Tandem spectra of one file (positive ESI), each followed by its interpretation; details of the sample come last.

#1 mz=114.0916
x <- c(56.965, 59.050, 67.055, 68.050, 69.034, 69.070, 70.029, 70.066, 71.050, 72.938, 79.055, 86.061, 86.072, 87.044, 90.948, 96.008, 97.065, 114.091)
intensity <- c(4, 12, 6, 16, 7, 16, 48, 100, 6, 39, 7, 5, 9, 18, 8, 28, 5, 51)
assignment <- c(NA, "C3H7O+ loss of C3H5N", "C5H7+ loss of CH5NO", "C4H6N+ loss of C2H6O", "C4H5O+ loss of C2H7N", "C5H9+ loss of CH3NO", "C3H4NO+ loss of C3H8", "C4H8N+ loss of C2H4O", "C4H7O+ loss of C2H5N", NA, "C6H7+ loss of H2O + NH3", "C4H8NO+ loss of C2H4", NA, NA, NA, NA, "C6H9O+ loss of NH3", "C6H12NO+ precursor")
ID: Ion C6H12NO+, likely [M+H]+ of C6H11NO; structure open. Observed at 1.6 min.
Candidates, with the chance of each: Aminocaproic acid, NCCCCCC(=O)O as [M+H-H2O]+ (0.07) | 2,4,5-trimethyl-2,5-dihydro-1,3-oxazole, CC1=NC(C)OC1C as [M+H]+ (0.04) | 2-[[(1E)-buta-1,3-dienyl]amino]ethanol, C=CC=CNCCO as [M+H]+ (0.03) | not listed (0.86)

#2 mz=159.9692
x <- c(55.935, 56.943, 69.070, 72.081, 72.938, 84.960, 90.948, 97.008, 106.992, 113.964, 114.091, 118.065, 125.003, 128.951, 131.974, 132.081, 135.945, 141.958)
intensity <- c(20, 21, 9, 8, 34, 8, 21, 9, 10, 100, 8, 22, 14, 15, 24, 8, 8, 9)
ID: Likely iron adduct ion: FeC3H6NO3+. Observed at 1.6 min.

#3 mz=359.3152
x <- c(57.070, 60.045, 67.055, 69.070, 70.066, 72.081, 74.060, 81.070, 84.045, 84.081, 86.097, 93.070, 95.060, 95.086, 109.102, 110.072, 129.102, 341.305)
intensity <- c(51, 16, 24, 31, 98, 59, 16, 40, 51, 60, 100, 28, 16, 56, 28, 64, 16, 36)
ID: Mass differences fit H2O to 341.305. Small ions: 129.102 C6H13N2O+, 110.072 C5H8N3+, 109.102 C8H13+, 95.086 C7H11+, 95.060 C5H7N2+, 93.070 C7H9+, 86.097 C5H12N+, 84.081 C5H10N+, 84.045 C4H6NO+, 81.070 C6H9+, 74.060 C3H8NO+, 72.081 C4H10N+, 70.066 C4H8N+, 69.070 C5H9+, 67.055 C5H7+, 60.045 C2H6NO+, 57.070 C4H9+. Often a marker: 110.072 (histidine immonium), 86.097 (leucine or isoleucine immonium), 84.081 (lysine or pipecolate immonium); isomers are possible. Formula: undetermined. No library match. Observed at 1.6 min.

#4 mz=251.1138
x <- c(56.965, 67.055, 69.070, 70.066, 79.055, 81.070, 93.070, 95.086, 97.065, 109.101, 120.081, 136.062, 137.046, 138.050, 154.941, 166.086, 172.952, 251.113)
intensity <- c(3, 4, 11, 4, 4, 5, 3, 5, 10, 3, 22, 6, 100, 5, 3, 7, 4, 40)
assignment <- c(NA, NA, "C5H9+", "C4H8N+", "C6H7+", "C6H9+", NA, "C7H11+", "C6H9O+", NA, "C8H10N+", NA, "C5H5N4O+", NA, NA, "C9H12NO2+ loss of C2H3N3O", NA, "C11H15N4O3+ precursor")
ID: Tentative composition C11H15N4O3+. A better scan would help confirm this. Observed at 1.6 min.

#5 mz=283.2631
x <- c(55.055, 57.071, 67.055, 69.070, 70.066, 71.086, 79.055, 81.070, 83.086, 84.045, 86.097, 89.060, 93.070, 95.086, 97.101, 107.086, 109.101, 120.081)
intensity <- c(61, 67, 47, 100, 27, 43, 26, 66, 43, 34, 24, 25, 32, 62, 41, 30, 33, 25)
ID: Small ions: 109.101 C8H13+, 97.101 C7H13+, 95.086 C7H11+, 89.060 C4H9O2+, 83.086 C6H11+, 81.070 C6H9+, 79.055 C6H7+, 71.086 C5H11+, 70.066 C4H8N+, 69.070 C5H9+, 67.055 C5H7+, 57.071 C4H9+, 55.055 C4H7+. Often a marker: 89.060 (polyethylene glycol unit), 70.066 (proline immonium); isomers are possible. Formula: undetermined. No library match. Observed at 1.6 min.

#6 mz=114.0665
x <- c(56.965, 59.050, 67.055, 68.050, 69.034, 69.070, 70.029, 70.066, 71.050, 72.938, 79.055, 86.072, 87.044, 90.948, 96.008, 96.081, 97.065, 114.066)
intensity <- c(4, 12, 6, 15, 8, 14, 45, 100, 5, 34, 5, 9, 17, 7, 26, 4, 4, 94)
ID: Tentative composition C4H8N3O+. Observed at 1.6 min.

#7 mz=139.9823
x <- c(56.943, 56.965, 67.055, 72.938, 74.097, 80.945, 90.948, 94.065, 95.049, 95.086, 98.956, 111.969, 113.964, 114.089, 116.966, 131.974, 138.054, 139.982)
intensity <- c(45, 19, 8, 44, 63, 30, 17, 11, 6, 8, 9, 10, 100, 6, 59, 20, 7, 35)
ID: Reads as inorganic or metal-containing ion. Observed at 1.6 min.

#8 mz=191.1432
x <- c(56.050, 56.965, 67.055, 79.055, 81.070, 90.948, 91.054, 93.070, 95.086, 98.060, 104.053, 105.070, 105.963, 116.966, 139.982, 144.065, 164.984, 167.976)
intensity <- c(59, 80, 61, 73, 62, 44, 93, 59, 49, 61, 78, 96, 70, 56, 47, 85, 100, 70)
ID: Small ions: 105.070 C8H9+, 95.086 C7H11+, 93.070 C7H9+, 91.054 C7H7+, 81.070 C6H9+, 79.055 C6H7+, 67.055 C5H7+. Often a marker: 91.054 (benzyl or tropylium); isomers are possible. Formula: undetermined. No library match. Observed at 1.6 min.

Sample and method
Organism: Mus musculus
MS platform: Q Exactive Plus
Preparation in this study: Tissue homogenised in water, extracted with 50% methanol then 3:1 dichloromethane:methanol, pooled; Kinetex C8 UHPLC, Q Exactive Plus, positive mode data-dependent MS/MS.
Health: healthy
Treatment: uninfected, no treatment
Material: oesophagus
Method: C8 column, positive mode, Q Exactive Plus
Time: 17 days after infection
Strain: C3H/HeJ
Study: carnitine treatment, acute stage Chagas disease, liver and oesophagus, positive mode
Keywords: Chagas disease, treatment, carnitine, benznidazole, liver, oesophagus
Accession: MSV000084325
